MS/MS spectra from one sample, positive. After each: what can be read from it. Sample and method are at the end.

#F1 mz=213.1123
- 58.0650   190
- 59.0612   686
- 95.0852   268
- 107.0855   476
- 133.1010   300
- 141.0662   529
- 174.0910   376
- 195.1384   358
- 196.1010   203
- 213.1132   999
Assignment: Tentative composition C11H17O4+. The call may need more than this one scan.

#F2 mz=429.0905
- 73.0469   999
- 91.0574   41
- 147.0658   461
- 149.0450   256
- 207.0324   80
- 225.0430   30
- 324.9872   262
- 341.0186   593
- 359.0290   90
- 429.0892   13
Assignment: Reads as siloxane background ion.

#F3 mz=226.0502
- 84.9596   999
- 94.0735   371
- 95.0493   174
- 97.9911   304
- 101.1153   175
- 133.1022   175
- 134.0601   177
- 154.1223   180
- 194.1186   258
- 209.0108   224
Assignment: Unassigned.

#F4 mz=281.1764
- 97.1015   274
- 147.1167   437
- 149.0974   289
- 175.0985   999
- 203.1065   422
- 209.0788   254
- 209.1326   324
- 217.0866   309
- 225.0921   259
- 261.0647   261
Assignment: Fragments with one fitting formula: 147.1167 C11H15+, 97.1015 C7H13+.

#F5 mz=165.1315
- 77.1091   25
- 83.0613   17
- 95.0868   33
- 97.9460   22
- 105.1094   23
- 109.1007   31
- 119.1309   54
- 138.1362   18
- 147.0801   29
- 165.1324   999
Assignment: Neutral losses: C2H4O2 to 105.1094.

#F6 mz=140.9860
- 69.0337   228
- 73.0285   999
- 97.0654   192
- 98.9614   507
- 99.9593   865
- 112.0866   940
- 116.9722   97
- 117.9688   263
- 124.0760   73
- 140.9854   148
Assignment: No annotation.

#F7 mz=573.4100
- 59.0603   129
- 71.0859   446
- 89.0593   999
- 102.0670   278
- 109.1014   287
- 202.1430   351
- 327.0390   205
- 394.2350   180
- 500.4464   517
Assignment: Fragments with one fitting formula: 109.1014 C8H13+, 89.0593 C4H9O2+, 71.0859 C5H11+. Commonly read as 89.0593 (polyethylene glycol unit), though other structures fit.

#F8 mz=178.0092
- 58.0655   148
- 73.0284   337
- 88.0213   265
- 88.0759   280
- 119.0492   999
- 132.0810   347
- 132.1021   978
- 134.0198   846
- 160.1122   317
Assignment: Neutral losses: CO2 to 134.0198.
